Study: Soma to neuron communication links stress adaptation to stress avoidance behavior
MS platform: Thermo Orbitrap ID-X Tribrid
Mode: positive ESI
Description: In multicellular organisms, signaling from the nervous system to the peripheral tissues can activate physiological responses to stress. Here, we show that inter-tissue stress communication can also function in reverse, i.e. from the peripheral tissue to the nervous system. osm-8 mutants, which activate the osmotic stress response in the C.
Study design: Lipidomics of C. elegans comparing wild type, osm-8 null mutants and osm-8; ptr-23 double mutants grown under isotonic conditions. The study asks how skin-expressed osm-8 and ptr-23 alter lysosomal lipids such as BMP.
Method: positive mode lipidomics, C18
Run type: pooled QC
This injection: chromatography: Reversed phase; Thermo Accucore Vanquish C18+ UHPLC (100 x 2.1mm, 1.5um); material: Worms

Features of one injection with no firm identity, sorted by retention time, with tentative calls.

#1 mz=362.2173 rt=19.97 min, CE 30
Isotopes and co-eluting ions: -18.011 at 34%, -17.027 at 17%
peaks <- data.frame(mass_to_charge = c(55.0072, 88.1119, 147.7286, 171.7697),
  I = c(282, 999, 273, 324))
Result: Ion formula probably C17H32NO7+. This scan alone may not settle the call. (p = 0.71).
Peak assignments: 88.1119 C5H14N+

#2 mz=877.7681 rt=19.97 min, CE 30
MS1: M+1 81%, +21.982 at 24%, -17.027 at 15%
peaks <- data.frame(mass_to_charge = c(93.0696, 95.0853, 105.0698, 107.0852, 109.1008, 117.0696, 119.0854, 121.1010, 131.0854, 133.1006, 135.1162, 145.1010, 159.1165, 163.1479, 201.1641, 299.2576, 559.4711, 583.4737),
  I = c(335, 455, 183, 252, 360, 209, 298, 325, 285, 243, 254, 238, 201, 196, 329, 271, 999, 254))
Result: Ion formula probably C54H102NO7+.

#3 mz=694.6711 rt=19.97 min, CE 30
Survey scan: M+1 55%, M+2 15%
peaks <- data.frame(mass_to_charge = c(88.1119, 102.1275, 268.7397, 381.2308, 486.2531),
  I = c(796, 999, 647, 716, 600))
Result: Ion formula probably C44H88NO4+. This scan alone may not settle the call.

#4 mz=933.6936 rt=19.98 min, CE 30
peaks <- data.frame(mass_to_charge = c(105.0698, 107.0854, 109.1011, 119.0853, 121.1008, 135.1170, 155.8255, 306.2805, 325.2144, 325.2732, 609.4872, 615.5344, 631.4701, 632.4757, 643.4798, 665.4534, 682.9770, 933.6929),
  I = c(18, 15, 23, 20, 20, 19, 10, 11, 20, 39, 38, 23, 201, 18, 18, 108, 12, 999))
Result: Ion formula probably C60H94NaO6+.
Peak assignments: 933.6929 C60H94NaO6+ precursor | 615.5344 C40H71O4+ | 609.4872 C40H65O4+ | 325.2732 C20H37O3+ | 135.1170 C10H15+ | 121.1008 C9H13+ | 119.0853 C9H11+ | 109.1011 C8H13+ | 107.0854 C8H11+ | 105.0698 C8H9+

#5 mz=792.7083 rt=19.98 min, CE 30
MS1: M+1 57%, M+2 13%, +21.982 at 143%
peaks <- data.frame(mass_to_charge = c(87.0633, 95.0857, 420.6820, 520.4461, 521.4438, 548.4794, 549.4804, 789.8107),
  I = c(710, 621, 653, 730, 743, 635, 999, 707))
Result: Ion formula probably C49H94NO6+.

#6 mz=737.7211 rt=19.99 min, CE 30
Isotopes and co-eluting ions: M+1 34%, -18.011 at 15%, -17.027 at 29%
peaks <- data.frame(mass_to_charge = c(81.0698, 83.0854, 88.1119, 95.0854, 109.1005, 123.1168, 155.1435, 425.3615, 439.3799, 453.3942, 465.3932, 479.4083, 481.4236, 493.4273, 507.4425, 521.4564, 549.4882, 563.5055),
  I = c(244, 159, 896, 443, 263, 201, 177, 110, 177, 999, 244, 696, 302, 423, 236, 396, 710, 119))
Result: Ion formula probably C47H94NO4+. The selected precursor is its M+1 isotope peak. (p = 0.80)

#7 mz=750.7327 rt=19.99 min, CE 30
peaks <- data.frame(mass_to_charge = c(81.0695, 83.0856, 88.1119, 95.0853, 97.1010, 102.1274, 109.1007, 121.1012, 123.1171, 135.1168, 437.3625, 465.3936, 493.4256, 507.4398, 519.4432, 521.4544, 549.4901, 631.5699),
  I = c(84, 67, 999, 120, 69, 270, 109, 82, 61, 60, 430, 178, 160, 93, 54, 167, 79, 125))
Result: Tentative formulas, best first: C48H96NO4+ 0.58. Under C48H96NO4+: main product ions: 135.1168 C10H15+, 123.1171 C9H15+, 121.1012 C9H13+, 109.1007 C8H13+, 102.1274 C6H16N+, 97.1010 C7H13+, 95.0853 C7H11+, 88.1119 C5H14N+, 83.0856 C6H11+, 81.0695 C6H9+. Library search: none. The spectrum may be mixed.

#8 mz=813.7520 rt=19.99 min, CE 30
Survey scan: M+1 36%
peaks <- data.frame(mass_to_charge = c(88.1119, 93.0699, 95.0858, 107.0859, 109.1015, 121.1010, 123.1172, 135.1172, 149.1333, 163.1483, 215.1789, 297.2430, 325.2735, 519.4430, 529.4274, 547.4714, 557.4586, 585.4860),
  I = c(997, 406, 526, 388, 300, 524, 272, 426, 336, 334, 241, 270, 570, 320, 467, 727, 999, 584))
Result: Fragments with one fitting formula: 163.1483 C12H19+, 121.1010 C9H13+, 95.0858 C7H11+, 93.0699 C7H9+, 88.1119 C5H14N+. No formula scored well. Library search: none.

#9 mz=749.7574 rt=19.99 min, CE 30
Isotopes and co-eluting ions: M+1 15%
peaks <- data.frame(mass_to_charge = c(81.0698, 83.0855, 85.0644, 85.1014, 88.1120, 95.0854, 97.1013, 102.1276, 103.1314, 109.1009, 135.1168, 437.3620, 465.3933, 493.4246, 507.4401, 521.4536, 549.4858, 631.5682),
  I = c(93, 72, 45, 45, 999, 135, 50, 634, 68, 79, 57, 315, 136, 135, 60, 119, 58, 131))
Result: Ion formula probably C49H98NO3+. The selected precursor is its M+1 isotope peak. (p = 0.71)

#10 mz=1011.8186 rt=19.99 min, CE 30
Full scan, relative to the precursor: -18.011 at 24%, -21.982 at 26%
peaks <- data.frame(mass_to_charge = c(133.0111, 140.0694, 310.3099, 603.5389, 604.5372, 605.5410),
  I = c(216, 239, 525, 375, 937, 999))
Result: Tentatively CCCCCCCCC=CCCCCCCCC(=O)OC(COC(=O)CCCCC=CCCCCCCCCCCC)COP(=O)(O)OCCNC(=O)CCCCCCCCCCCCCCCCC or a related isomer (C59H112NO9P, [M+H]+). The selected precursor is its M+1 isotope peak. (p = 0.52)

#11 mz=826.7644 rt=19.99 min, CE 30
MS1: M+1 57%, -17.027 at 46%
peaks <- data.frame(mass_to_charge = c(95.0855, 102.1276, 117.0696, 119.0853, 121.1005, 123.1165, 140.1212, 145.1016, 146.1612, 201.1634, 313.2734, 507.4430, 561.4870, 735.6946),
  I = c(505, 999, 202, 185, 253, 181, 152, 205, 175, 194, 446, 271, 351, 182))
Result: Fragments with one fitting formula: 123.1165 C9H15+, 121.1005 C9H13+, 119.0853 C9H11+, 117.0696 C9H9+, 102.1276 C6H16N+, 95.0855 C7H11+. No formula scored well. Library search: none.

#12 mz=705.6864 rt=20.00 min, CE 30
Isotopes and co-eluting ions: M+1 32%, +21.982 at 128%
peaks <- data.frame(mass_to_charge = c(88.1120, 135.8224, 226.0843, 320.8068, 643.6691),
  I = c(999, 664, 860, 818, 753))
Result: Ion formula probably C45H89N2O3+. Another ion of the same compound would help confirm this.

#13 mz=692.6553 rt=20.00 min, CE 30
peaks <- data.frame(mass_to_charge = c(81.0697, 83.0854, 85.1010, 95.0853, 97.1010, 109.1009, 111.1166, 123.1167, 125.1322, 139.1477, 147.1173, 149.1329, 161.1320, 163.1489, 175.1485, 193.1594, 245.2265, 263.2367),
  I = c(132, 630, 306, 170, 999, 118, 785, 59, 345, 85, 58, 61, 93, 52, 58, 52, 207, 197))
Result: Likely formula C44H82O4 ([M+NH4]+, ion C44H86NO4+). (p = 0.70) The spectrum may be mixed.
Peak assignments: 263.2367 C18H31O+ | 245.2265 C18H29+ | 175.1485 C13H19+ | 161.1320 C12H17+ | 149.1329 C11H17+ | 147.1173 C11H15+ | 139.1477 C10H19+ | 125.1322 C9H17+ | 123.1167 C9H15+ | 111.1166 C8H15+ | 109.1009 C8H13+ | 97.1010 C7H13+ | 95.0853 C7H11+ | 85.1010 C6H13+ | 83.0854 C6H11+ | 81.0697 C6H9+

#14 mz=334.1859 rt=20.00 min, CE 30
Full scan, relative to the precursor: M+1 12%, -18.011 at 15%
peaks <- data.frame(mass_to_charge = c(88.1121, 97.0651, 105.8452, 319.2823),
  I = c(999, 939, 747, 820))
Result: Ion formula probably C15H28NO7+. This scan alone may not settle the call. (p = 0.88).
Peak assignments: 97.0651 C6H9O+ | 88.1121 C5H14N+

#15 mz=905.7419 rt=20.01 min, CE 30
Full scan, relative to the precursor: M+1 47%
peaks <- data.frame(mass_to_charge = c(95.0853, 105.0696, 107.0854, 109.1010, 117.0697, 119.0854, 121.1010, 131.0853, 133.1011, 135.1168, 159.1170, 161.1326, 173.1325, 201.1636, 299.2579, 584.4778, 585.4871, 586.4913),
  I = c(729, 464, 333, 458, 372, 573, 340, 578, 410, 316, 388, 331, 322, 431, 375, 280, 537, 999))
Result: The ion is C58H98NO6+. The selected precursor is its M+1 isotope peak. (p = 0.97)

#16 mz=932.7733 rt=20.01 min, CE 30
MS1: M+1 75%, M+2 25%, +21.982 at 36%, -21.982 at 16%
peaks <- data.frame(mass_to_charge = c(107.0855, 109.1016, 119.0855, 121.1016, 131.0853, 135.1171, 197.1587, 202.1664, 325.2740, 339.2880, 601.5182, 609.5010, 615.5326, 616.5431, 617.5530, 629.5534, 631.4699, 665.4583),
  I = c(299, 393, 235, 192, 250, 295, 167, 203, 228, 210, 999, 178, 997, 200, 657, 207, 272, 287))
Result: Ion formula probably C60H102NO6+. (p = 0.79).
Peak assignments: 631.4699 C42H63O4+ | 629.5534 C44H71NO+• | 617.5530 C43H71NO+• | 616.5431 C43H70NO+ | 615.5326 C40H71O4+ | 601.5182 C39H69O4+ | 339.2880 C21H39O3+ | 325.2740 C20H37O3+ | 135.1171 C10H15+ | 131.0853 C10H11+ | 121.1016 C9H13+ | 119.0855 C9H11+ | 109.1016 C8H13+ | 107.0855 C8H11+

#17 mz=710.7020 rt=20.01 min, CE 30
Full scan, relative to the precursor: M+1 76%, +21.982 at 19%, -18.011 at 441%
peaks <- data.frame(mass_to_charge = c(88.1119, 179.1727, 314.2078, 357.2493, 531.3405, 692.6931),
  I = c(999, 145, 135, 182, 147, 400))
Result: Ion formula probably C45H92NO4+.

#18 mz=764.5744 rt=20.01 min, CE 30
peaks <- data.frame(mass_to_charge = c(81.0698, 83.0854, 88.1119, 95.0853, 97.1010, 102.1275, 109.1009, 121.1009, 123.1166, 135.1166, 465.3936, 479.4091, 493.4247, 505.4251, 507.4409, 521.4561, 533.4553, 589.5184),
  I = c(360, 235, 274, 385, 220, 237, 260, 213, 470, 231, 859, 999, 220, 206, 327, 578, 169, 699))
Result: Fragments with one fitting formula: 135.1166 C10H15+, 123.1166 C9H15+, 121.1009 C9H13+, 109.1009 C8H13+, 102.1275 C6H16N+, 97.1010 C7H13+, 95.0853 C7H11+, 88.1119 C5H14N+, 83.0854 C6H11+, 81.0698 C6H9+. No formula scored well. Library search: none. The spectrum may be mixed.

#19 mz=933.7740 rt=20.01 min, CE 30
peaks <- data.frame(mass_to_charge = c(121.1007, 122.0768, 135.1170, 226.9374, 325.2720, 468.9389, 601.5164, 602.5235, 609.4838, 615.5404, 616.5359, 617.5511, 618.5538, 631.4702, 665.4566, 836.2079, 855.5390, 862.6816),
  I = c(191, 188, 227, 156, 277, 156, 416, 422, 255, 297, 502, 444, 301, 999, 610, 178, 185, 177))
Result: Ion formula probably C60H102NO6+. The selected precursor is its M+1 isotope peak. The spectrum may be mixed.

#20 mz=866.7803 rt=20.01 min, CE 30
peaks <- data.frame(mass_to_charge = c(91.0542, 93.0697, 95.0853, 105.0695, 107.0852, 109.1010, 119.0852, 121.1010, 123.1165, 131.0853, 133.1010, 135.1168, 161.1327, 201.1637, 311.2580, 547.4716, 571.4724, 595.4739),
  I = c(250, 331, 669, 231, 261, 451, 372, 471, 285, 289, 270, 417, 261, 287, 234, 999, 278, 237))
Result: Fragments with one fitting formula: 135.1168 C10H15+, 133.1010 C10H13+, 131.0853 C10H11+, 123.1165 C9H15+, 121.1010 C9H13+, 119.0852 C9H11+, 109.1010 C8H13+, 107.0852 C8H11+, 105.0695 C8H9+, 95.0853 C7H11+, 93.0697 C7H9+, 91.0542 C7H7+. Possible markers: 91.0542 (benzyl or tropylium). No formula scored well. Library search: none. The spectrum may be mixed.

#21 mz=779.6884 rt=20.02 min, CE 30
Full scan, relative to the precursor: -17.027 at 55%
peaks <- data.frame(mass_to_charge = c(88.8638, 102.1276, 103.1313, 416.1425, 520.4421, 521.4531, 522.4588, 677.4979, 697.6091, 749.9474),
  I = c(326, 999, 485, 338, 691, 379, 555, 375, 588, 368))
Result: Ion formula probably C47H91N2O6+. Another ion of the same compound would help confirm this.

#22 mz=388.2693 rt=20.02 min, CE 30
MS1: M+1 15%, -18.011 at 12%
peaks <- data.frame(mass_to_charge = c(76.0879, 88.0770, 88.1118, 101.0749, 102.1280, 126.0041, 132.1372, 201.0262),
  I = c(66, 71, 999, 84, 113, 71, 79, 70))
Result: Ion formula probably C20H38NO6+. This scan alone may not settle the call. (p = 0.77).
Peak assignments: 132.1372 C7H18NO+ | 126.0041 CH4NO6+ | 102.1280 C6H16N+ | 88.1118 C5H14N+

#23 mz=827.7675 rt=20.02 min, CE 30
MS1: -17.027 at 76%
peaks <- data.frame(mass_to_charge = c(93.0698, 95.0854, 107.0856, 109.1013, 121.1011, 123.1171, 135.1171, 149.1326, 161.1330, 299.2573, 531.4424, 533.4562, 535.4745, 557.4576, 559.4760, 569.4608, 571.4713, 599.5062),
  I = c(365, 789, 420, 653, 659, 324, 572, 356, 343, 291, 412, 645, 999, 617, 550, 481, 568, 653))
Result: Fragments with one fitting formula: 149.1326 C11H17+, 123.1171 C9H15+, 121.1011 C9H13+, 109.1013 C8H13+, 107.0856 C8H11+, 95.0854 C7H11+, 93.0698 C7H9+. No formula scored well. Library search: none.

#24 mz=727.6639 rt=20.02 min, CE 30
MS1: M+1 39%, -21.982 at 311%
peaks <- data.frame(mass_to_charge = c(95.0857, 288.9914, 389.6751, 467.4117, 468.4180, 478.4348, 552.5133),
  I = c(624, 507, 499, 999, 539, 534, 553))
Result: The ion is C44H88NO6+. The selected precursor is its M+1 isotope peak.

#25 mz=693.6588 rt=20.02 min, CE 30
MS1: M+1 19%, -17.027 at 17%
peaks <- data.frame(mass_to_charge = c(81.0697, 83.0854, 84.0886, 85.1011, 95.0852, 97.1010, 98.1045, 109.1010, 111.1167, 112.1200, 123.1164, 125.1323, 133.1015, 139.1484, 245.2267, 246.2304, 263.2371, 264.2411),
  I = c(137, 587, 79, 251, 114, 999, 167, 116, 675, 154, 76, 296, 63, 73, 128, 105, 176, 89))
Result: Ion formula probably C44H86NO4+. The selected precursor is its M+1 isotope peak. (p = 0.87)
